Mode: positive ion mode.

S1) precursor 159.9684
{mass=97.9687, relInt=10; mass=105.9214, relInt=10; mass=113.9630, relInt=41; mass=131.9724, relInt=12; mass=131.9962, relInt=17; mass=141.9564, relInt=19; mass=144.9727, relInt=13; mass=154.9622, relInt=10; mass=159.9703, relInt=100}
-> Reads as inorganic or metal-containing ion. RT 59 s.

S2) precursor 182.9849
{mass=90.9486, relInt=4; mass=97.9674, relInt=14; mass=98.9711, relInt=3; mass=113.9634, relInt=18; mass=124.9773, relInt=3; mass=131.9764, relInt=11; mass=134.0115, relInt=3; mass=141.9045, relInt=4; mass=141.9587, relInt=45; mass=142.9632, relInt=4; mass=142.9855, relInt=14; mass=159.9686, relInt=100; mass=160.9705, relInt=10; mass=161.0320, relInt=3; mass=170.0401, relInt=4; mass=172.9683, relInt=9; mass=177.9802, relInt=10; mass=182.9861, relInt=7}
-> Reads as inorganic or metal-containing ion. RT 60 s.

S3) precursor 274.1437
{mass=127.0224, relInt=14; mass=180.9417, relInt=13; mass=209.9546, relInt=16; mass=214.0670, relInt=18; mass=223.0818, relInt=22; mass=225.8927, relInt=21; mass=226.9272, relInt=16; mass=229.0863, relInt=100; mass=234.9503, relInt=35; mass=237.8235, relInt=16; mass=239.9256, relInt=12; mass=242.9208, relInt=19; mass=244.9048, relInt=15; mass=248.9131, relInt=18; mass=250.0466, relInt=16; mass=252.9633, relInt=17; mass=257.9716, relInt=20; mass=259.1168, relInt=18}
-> Tentative composition C16H20NO3+. A better scan would help confirm this. Some main peaks are unassigned, so the spectrum may be mixed. RT 61 s.

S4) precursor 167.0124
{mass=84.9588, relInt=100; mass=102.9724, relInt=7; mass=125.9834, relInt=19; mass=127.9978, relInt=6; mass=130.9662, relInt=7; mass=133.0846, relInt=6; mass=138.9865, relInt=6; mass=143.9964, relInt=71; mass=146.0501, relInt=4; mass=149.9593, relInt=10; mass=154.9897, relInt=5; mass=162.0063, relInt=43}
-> Reads as inorganic or metal-containing ion. RT 61 s.

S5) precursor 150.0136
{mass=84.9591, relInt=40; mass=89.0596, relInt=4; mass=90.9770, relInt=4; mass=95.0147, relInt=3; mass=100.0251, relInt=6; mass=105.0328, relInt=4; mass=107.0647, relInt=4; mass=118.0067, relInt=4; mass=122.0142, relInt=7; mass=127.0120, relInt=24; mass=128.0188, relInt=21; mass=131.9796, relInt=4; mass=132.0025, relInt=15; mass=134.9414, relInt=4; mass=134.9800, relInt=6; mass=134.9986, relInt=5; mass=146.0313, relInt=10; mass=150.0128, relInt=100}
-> Neutral losses: H2O to 132.0025. RT 62 s.

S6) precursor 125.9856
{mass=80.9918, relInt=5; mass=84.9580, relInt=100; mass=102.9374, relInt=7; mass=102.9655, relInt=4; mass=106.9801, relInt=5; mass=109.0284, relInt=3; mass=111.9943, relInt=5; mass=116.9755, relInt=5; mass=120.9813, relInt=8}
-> Reads as calcium adduct ion (CaC3H4NO2+). RT 65 s.

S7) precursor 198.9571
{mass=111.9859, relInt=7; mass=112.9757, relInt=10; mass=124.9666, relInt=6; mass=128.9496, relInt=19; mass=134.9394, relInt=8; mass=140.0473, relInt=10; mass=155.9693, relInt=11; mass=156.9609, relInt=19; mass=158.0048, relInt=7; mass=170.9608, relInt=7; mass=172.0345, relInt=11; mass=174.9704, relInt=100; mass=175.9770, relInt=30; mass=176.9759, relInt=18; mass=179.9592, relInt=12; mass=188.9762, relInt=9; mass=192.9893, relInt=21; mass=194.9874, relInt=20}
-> Reads as inorganic or metal-containing ion. RT 65 s.

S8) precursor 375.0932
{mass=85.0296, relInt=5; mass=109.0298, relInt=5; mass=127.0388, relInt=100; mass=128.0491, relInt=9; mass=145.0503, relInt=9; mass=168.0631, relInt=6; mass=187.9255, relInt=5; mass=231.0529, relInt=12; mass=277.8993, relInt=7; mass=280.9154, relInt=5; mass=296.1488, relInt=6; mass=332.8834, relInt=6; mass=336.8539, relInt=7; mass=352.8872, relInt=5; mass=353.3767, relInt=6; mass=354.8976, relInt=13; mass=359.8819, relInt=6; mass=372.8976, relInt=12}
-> Unassigned. RT 71 s.

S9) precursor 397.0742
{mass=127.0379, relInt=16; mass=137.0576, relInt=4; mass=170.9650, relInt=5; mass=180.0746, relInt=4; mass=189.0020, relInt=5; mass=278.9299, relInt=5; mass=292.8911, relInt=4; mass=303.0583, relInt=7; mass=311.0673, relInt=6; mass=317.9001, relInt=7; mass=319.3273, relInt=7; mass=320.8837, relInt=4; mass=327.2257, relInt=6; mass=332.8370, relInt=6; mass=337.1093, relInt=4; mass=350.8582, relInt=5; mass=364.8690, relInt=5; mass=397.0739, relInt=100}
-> Tentative composition C15H18NaO11+. A better scan would help confirm this. RT 73 s.

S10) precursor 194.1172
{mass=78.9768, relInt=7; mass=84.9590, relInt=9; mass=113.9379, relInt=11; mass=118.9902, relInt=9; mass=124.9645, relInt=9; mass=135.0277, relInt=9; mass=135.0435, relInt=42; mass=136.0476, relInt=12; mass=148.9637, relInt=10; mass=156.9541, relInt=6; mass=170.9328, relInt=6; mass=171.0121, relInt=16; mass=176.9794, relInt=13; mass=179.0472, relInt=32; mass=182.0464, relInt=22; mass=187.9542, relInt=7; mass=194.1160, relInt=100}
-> Tentative composition C11H16NO2+. RT 75 s.

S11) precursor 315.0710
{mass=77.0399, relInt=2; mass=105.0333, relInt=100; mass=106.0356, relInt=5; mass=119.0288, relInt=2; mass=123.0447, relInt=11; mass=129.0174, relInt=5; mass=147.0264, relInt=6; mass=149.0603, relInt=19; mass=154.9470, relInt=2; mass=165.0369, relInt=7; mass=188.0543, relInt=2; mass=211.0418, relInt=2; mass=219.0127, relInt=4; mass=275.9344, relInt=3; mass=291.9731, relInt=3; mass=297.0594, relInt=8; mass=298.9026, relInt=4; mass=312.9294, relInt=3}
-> Tentative composition C13H15O9+. Another ion of the same compound would help confirm this. RT 80 s.
Peak assignments: 297.0594 C13H13O8+ loss of H2O; 129.0174 C5H5O4+ loss of C8H10O5; 105.0333 C7H5O+

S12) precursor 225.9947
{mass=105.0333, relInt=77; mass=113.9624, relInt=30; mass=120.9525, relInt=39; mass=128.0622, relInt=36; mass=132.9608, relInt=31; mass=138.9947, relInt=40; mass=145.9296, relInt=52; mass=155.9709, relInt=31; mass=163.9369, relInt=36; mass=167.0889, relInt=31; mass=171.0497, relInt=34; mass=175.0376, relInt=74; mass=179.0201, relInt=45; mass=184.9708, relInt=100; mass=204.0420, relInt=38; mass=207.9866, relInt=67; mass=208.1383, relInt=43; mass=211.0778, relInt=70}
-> Unknown. RT 81 s.

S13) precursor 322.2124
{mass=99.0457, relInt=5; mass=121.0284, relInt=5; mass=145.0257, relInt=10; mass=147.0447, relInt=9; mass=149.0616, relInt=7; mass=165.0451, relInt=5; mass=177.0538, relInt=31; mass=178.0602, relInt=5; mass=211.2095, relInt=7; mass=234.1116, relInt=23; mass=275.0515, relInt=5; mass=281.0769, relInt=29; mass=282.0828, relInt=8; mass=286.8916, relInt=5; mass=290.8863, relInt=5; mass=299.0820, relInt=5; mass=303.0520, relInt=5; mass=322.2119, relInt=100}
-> Tentative composition C17H28N3O3+. RT 85 s.

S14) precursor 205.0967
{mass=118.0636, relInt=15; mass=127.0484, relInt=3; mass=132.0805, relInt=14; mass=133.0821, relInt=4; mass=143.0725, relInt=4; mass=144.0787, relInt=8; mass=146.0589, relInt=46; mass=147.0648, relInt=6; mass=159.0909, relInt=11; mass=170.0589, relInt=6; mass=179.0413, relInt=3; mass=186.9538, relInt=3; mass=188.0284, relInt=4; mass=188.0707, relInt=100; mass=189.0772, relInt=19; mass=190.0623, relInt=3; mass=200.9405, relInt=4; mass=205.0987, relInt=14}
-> [M+H]+ of C11H12N2O2, probably Tryptophan, NC(Cc1c[nH]c2ccccc12)C(=O)O. Likely class: Indoles and derivatives. RT 87 s.
Peak assignments: 205.0987 C11H13N2O2+ (precursor); 189.0772 C11H11NO2+•; 188.0707 C11H10NO2+ loss of NH3; 170.0589 C11H8NO+ loss of H2O + NH3; 159.0909 C10H11N2+ tryptophan immonium; 146.0589 C9H8NO+ loss of C2H5NO; 132.0805 C9H10N+ loss of C2H3NO2
Ranked candidates for C11H12N2O2 [M+H]+: Tryptophan, NC(Cc1c[nH]c2ccccc12)C(=O)O, p=0.82; none of these, p=0.18

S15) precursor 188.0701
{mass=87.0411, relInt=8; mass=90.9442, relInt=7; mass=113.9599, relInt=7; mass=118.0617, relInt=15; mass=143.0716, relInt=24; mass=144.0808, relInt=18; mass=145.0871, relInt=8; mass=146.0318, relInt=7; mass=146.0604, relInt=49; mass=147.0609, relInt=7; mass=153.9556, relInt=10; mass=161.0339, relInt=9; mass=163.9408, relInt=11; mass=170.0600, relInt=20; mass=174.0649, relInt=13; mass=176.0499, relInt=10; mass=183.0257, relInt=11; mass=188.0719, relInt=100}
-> Neutral losses: H2O to 170.0600, CO2 to 144.0808. RT 87 s.

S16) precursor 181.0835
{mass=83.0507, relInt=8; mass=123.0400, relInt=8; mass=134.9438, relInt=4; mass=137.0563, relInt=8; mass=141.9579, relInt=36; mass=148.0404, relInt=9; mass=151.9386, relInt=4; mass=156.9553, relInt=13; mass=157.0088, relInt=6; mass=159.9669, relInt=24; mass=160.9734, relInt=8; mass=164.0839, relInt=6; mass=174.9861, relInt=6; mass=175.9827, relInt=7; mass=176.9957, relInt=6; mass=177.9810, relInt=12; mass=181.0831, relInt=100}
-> Reads as inorganic or metal-containing ion. A better scan would help confirm this. RT 88 s.

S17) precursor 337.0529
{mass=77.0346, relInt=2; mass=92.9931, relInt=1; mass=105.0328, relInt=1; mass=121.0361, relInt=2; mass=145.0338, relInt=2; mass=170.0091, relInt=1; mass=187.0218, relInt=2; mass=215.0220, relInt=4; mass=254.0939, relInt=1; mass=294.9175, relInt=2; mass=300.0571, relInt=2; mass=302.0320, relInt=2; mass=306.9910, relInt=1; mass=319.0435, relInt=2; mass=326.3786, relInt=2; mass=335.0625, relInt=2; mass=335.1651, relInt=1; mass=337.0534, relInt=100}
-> Ion formula C13H14NaO9+; adduct and structure open. Another ion of the same compound would help confirm this. RT 90 s.

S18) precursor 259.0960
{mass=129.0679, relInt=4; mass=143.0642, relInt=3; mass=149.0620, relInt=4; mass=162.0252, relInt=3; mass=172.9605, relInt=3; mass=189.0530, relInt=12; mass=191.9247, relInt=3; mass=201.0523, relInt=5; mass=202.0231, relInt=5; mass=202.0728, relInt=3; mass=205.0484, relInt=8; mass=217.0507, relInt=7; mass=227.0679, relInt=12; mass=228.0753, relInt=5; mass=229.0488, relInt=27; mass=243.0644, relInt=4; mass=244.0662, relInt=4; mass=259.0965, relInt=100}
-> Ion formula C15H15O4+; adduct and structure open. RT 90 s.

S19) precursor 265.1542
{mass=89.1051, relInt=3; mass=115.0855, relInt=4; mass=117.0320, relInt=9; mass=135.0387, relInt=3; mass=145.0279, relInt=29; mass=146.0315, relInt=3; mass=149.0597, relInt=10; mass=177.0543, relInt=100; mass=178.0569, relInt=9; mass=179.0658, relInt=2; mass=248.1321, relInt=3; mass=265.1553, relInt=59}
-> Candidate ion formulas, none certain: C14H21N2O3+ (score 0.25, explains 33%). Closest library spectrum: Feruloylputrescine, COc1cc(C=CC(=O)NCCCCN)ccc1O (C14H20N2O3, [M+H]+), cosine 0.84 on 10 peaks; too weak to name it. RT 90 s.

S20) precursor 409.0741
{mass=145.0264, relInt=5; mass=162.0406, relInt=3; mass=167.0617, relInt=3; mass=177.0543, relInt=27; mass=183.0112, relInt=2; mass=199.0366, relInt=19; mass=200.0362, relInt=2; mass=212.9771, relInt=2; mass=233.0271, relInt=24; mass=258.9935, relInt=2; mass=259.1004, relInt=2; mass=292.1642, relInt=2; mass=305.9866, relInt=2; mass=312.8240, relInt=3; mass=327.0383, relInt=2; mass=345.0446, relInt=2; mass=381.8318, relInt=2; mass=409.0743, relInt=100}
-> Likely formula C16H18O11 ([M+Na]+, ion C16H18NaO11+). A better scan would help confirm this. RT 97 s.
Peak assignments: 409.0743 C16H18NaO11+ (precursor); 345.0446 C13H13O11+ loss of C3H5Na; 199.0366 C10H8NaO3+; 177.0543 C10H9O3+
Ranked candidates for C16H18O11 [M+Na]+: O-Feruloylgalactaric acid, COc1cc(C=CC(=O)OC(C(=O)O)C(O)C(O)C(O)C(=O)O)ccc1O, p=0.10; none of these, p=0.90

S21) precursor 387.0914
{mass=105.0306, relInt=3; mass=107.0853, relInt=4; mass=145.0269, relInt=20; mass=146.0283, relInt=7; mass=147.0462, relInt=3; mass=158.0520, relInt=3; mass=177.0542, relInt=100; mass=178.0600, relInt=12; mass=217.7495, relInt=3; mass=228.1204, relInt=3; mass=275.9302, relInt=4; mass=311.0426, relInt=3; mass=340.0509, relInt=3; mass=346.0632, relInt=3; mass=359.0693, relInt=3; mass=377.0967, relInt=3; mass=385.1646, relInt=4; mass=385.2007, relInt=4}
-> Likely formula C16H18O11 ([M+H]+, ion C16H19O11+). A better scan would help confirm this. RT 101 s.
Peak assignments: 177.0542 C10H9O3+; 145.0269 C9H5O2+
Ranked candidates for C16H18O11 [M+H]+: O-Feruloylgalactaric acid, COc1cc(C=CC(=O)OC(C(=O)O)C(O)C(O)C(O)C(=O)O)ccc1O, p=0.30; none of these, p=0.70

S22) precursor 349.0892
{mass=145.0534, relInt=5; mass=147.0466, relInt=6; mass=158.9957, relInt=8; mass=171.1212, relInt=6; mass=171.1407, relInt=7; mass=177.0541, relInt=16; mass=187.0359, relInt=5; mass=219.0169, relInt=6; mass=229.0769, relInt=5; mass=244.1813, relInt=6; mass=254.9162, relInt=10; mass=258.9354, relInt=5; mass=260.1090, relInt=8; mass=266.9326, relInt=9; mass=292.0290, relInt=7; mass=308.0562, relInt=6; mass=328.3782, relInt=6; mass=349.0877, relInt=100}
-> Tentative composition C15H18NaO8+. Another ion of the same compound would help confirm this. RT 102 s.

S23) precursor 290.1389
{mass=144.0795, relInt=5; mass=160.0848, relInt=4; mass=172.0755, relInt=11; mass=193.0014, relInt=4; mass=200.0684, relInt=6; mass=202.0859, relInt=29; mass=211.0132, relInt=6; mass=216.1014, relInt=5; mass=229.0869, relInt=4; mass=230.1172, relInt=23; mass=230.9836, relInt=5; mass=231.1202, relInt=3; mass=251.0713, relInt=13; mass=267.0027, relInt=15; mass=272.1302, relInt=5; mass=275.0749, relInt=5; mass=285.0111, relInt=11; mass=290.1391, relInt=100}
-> Ion formula C16H20NO4+; adduct and structure open. A better scan would help confirm this. RT 103 s.

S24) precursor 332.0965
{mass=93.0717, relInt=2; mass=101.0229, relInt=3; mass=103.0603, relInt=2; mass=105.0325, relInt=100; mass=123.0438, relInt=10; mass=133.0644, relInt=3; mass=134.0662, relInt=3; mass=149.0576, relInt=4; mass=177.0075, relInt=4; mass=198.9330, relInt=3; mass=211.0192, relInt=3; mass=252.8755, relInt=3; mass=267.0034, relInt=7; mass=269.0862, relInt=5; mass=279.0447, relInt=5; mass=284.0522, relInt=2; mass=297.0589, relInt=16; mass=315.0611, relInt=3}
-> Tentatively 2-benzoyloxy-3,4,5-trihydroxyhexanedioic acid, O=C(OC(C(=O)O)C(O)C(O)C(O)C(=O)O)c1ccccc1 (C13H14O9, [M+NH4]+). RT 105 s.
Peak assignments: 297.0589 C13H13O8+ loss of H2O + NH3; 123.0438 C7H7O2+; 105.0325 C7H5O+
Ranked candidates for C13H14O9 [M+NH4]+: 2-benzoyloxy-3,4,5-trihydroxyhexanedioic acid, O=C(OC(C(=O)O)C(O)C(O)C(O)C(=O)O)c1ccccc1, p=0.53; none of these, p=0.47

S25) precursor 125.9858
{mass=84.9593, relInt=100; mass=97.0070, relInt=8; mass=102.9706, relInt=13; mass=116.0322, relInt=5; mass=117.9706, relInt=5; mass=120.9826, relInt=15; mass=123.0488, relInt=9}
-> Reads as calcium adduct ion (CaC3H4NO2+). RT 107 s.

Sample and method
Sample origin: Citrus sinensis
Mass spectrometer: maXis 4G
Preparation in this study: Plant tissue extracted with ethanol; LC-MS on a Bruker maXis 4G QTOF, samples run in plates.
Sample metadata: material: Budwood; strain: Hamlin
Data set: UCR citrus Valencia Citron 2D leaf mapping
